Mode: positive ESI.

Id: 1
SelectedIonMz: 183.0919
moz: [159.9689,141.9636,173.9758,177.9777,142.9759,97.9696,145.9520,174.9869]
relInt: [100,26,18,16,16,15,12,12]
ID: Likely inorganic or metal-containing ion. A better scan would help confirm this. (p = 0.77). RT 1.2 min.

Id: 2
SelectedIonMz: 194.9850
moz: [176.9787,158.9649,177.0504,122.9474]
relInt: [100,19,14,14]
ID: Likely inorganic or metal-containing ion. A better scan would help confirm this. (p = 0.72). RT 1.2 min.

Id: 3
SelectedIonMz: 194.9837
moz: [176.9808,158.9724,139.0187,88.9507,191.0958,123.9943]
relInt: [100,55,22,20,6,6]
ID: Likely inorganic or metal-containing ion. A better scan would help confirm this. (p = 0.78). RT 1.3 min.

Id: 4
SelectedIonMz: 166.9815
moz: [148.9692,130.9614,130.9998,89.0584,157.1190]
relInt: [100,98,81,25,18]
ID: Likely inorganic or metal-containing ion. A better scan would help confirm this. (p = 0.76). RT 1.3 min.

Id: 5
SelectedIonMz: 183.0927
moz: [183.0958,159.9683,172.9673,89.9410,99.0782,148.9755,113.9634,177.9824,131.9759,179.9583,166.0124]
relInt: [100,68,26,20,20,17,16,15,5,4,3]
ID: Likely inorganic or metal-containing ion. A better scan would help confirm this. (p = 0.75). RT 1.3 min.

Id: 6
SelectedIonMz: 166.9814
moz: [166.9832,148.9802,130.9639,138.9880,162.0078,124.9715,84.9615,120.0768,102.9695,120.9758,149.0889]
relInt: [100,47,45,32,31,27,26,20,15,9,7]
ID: Likely inorganic or metal-containing ion. (p = 0.80). RT 1.3 min.

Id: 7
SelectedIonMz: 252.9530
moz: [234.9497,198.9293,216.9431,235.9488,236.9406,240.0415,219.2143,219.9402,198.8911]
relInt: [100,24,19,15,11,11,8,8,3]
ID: Likely inorganic or metal-containing ion. (p = 0.80). RT 1.5 min.

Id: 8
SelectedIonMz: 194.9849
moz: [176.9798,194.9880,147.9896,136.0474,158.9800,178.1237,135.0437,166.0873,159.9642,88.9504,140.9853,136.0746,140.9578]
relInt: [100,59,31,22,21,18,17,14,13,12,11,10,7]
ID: Likely inorganic or metal-containing ion. A better scan would help confirm this. (p = 0.78). RT 1.5 min.

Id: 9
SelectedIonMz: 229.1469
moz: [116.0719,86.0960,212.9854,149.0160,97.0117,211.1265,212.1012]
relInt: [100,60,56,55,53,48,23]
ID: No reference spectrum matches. No confident formula. Small ions: 86.0960 C5H12N+. Commonly read as 86.0960 (leucine or isoleucine immonium), though other structures fit. RT 1.6 min.

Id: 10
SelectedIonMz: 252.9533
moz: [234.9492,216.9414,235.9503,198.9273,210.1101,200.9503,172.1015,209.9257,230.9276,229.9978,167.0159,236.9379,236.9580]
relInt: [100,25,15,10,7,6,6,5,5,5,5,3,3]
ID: Likely inorganic or metal-containing ion. (p = 0.80). RT 1.6 min.

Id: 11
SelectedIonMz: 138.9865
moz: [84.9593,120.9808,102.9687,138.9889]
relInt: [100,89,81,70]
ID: Likely inorganic or metal-containing ion. A better scan would help confirm this. (p = 0.77). RT 1.8 min.

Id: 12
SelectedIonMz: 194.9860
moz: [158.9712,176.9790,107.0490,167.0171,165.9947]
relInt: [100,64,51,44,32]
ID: Likely inorganic or metal-containing ion. A better scan would help confirm this. (p = 0.77). RT 1.8 min.

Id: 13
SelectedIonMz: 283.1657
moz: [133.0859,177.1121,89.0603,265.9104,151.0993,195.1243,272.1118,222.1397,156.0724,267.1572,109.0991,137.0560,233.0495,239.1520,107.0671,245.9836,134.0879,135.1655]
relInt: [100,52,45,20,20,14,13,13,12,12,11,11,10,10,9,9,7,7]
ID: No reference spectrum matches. Candidate ion formulas, none certain: C12H28O5P+ (42% of fragment height); C14H23N2O4+ (51% of fragment height). Small ions: 89.0603 C4H9O2+. Commonly read as 89.0603 (polyethylene glycol unit), though other structures fit. RT 2.1 min.

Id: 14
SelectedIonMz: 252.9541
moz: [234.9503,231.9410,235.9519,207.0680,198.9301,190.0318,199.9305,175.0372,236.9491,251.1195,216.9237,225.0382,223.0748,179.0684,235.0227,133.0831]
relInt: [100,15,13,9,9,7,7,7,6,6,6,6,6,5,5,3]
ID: Likely inorganic or metal-containing ion. (p = 0.80). RT 2.2 min.

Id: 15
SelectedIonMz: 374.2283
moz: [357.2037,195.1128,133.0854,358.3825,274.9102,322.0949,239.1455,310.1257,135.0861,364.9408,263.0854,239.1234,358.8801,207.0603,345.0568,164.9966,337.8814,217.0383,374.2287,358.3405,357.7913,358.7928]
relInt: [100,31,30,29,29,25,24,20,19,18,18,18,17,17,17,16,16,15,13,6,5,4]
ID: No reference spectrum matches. Candidate ion formulas, none certain: C17H32N3O6+ (37% of fragment height). Precursor loses NH3 to 357.2037. RT 2.2 min.

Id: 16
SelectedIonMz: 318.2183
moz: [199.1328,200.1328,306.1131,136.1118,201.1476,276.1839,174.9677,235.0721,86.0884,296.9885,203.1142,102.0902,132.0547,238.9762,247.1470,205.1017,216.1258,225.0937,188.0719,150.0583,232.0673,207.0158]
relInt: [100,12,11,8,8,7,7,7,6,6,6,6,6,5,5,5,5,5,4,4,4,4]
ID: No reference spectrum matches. Candidate ion formulas, none certain: C16H33NO3P+ (53% of fragment height); C18H28N3O2+ (57% of fragment height). RT 2.6 min.

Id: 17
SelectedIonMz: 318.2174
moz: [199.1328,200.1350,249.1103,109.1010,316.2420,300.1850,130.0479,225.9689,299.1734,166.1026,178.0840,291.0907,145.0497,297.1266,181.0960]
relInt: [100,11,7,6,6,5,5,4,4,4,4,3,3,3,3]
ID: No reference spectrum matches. Candidate ion formulas, none certain: C16H33NO3P+ (38% of fragment height); C18H28N3O2+ (34% of fragment height). RT 2.7 min.

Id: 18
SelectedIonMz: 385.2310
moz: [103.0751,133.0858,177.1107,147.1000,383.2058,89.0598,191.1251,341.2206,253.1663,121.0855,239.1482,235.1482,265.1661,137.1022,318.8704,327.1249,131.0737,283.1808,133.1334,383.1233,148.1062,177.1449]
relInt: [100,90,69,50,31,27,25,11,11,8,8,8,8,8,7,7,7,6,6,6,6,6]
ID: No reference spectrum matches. No confident formula. Small ions: 133.1334 C6H17N2O+, 121.0855 C5H13O3+, 89.0598 C4H9O2+. Commonly read as 89.0598 (polyethylene glycol unit), though other structures fit. RT 2.7 min.

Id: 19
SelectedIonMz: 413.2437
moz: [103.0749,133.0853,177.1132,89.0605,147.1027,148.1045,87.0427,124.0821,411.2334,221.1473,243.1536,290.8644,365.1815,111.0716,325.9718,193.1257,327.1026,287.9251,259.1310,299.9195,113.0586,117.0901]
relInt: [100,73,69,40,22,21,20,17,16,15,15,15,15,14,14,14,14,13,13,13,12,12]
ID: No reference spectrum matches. No confident formula. Small ions: 89.0605 C4H9O2+, 87.0427 C4H7O2+. Commonly read as 89.0605 (polyethylene glycol unit), though other structures fit. RT 3.5 min.

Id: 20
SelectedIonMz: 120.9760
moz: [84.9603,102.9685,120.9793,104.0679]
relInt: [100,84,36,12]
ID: Likely inorganic or metal-containing ion. A better scan would help confirm this. (p = 0.77). RT 4.0 min.

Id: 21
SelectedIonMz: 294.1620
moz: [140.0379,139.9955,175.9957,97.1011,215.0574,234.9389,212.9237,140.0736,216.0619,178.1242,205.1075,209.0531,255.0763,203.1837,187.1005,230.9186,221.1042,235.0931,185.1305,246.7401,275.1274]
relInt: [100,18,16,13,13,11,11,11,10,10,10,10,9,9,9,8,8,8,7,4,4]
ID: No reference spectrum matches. Candidate ion formulas, none certain: C18H20N3O+ (32% of fragment height). Small ions: 97.1011 C7H13+. RT 4.2 min.

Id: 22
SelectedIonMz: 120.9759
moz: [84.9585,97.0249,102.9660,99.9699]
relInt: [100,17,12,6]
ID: Likely inorganic or metal-containing ion. A better scan would help confirm this. (p = 0.77). RT 5.0 min.

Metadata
Sample origin: Homo sapiens
Mass spectrometer: maXis
Preparation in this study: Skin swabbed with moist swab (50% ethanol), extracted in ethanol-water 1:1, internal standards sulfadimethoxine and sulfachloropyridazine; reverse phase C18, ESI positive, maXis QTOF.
This injection: clinical group: healthy; material: facial skin swab; extract: ethanol-water 1:1; method: C18 reverse phase, ESI positive, maXis
Study: Shiseido skin samples
Keywords: skin, beauty products
